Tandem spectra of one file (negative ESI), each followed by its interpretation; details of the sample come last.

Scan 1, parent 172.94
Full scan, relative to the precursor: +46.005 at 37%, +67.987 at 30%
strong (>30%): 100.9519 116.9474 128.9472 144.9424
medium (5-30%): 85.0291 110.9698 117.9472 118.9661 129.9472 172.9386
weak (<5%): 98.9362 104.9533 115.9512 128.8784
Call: Likely inorganic or metal-containing ion. Estimated probability 0.80. RT 4.2 min. Energy setting: 30.

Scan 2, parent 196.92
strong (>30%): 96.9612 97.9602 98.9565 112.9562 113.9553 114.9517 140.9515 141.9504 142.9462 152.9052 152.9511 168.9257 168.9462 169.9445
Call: Likely inorganic or metal-containing ion. Estimated probability 0.80. The spectrum may be mixed. RT 4.2 min. Energy setting: 30.

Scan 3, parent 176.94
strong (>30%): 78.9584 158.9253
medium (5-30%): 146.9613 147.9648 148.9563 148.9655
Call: Likely inorganic or metal-containing ion. Estimated probability 0.80. RT 4.2 min. Energy setting: 30.

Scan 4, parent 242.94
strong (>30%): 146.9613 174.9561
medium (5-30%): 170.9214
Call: Likely inorganic or metal-containing ion. Estimated probability 0.80. RT 4.5 min. Energy setting: 30.

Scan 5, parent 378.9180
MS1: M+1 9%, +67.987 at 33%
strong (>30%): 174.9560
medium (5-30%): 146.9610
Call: Likely inorganic or metal-containing ion. Estimated probability 0.80. RT 4.3 min. Energy setting: 30.

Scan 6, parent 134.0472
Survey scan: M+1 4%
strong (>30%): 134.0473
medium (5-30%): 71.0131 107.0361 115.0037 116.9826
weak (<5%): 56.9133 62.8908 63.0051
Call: Fragments with one fitting formula: 107.0361 C4H3N4-. No confident formula. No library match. RT 4.5 min. Energy setting: 30.

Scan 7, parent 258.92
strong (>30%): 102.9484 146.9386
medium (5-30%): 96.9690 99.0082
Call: Likely inorganic or metal-containing ion. Estimated probability 0.80. RT 4.2 min. Energy setting: 30.

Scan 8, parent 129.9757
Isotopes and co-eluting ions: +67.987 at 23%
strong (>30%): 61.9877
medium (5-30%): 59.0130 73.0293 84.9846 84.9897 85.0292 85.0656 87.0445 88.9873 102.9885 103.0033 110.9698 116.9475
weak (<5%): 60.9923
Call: Likely inorganic or metal-containing ion. Estimated probability 0.80. RT 4.6 min. Energy setting: 30.

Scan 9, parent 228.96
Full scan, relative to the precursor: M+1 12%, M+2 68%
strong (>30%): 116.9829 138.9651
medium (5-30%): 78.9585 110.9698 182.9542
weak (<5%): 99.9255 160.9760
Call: Likely inorganic or metal-containing ion. Estimated probability 0.80. RT 4.4 min. Energy setting: 30.

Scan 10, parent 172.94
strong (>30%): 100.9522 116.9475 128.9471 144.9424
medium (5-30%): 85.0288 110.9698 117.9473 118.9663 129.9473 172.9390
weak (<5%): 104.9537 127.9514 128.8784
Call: Likely inorganic or metal-containing ion. Estimated probability 0.80. RT 4.5 min. Energy setting: 30.

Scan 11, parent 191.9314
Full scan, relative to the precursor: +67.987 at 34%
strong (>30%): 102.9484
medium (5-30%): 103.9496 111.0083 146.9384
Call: Likely inorganic or metal-containing ion. Estimated probability 0.80. RT 4.4 min. Energy setting: 30.

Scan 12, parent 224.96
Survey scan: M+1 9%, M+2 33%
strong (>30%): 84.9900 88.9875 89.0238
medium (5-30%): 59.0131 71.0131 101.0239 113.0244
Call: No confident formula. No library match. RT 4.4 min. Energy setting: 30.

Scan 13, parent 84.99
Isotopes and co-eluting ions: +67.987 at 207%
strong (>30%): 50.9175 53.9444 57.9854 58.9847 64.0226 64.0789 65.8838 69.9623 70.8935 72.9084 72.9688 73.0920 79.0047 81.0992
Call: Likely inorganic or metal-containing ion. Estimated probability 0.65. RT 4.5 min. Energy setting: 30.

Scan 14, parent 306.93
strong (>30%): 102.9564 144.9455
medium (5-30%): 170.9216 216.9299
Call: Likely inorganic or metal-containing ion. Estimated probability 0.80. RT 4.2 min. Energy setting: 30.

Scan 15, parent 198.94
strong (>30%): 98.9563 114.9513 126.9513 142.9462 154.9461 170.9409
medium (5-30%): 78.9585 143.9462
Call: Likely inorganic or metal-containing ion. Estimated probability 0.80. RT 4.4 min. Energy setting: 30.

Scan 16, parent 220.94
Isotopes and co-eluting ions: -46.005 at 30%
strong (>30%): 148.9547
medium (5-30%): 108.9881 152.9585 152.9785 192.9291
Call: Likely inorganic or metal-containing ion. Estimated probability 0.80. RT 4.4 min. Energy setting: 30.

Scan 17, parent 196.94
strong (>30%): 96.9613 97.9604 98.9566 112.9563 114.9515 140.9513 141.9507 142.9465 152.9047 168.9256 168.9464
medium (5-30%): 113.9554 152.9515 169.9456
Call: Likely inorganic or metal-containing ion. Estimated probability 0.80. The spectrum may be mixed. RT 4.5 min. Energy setting: 30.

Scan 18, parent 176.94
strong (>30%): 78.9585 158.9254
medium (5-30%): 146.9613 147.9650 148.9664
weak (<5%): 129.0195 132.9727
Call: Likely inorganic or metal-containing ion. Estimated probability 0.80. RT 4.6 min. Energy setting: 30.

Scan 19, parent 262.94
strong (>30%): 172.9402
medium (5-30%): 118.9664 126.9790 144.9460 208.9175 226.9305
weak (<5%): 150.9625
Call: Likely inorganic or metal-containing ion. Estimated probability 0.80. RT 4.5 min. Energy setting: 30.

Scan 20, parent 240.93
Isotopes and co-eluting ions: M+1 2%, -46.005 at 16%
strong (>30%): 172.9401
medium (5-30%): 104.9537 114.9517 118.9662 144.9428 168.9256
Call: Likely inorganic or metal-containing ion. Estimated probability 0.80. RT 4.3 min. Energy setting: 30.

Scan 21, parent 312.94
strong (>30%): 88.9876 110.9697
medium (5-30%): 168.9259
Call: Likely inorganic or metal-containing ion. Estimated probability 0.80. RT 4.3 min. Energy setting: 30.

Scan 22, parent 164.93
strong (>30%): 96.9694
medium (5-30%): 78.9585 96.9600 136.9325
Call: Likely inorganic or metal-containing ion. Estimated probability 0.80. RT 4.3 min. Energy setting: 30.

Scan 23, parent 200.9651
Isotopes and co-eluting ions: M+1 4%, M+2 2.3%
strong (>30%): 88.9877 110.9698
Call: Likely inorganic or metal-containing ion. Estimated probability 0.80. RT 4.4 min. Energy setting: 30.

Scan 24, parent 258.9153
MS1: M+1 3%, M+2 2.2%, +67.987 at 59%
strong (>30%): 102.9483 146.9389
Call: Likely inorganic or metal-containing ion. Estimated probability 0.80. RT 4.6 min. Energy setting: 30.

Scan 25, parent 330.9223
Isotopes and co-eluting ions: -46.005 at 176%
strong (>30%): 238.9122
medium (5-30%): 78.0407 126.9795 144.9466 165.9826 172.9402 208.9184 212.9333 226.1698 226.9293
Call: Likely inorganic or metal-containing ion. Estimated probability 0.80. RT 4.4 min. Energy setting: 30.

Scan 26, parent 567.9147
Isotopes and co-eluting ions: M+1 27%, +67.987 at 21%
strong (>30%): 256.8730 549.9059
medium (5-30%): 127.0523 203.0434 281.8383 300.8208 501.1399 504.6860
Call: Likely inorganic or metal-containing ion. Estimated probability 0.65. RT 4.2 min. Energy setting: 30.

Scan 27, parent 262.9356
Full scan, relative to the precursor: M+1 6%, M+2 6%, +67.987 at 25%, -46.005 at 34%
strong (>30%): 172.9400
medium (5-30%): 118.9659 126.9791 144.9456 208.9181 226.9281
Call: Likely inorganic or metal-containing ion. Estimated probability 0.80. RT 4.2 min. Energy setting: 30.

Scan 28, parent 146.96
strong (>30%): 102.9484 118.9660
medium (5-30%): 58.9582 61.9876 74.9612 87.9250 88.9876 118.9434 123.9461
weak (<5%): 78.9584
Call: Likely inorganic or metal-containing ion. Estimated probability 0.80. The spectrum may be mixed. RT 4.3 min. Energy setting: 30.

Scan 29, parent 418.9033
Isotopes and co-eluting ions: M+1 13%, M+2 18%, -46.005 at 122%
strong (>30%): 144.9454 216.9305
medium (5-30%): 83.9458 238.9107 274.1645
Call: Likely inorganic or metal-containing ion. Estimated probability 0.80. RT 4.2 min. Energy setting: 30.

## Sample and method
Organism: Zea mays
MS platform: Thermo Q Exactive Orbitrap
Method: negative mode
Material: Maize kernel
Treatment: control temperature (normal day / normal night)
Time: 16 days after pollination
Run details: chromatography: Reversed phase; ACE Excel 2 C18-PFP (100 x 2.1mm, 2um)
Dataset: 2014 Biotron Experiment Metabolites
Repository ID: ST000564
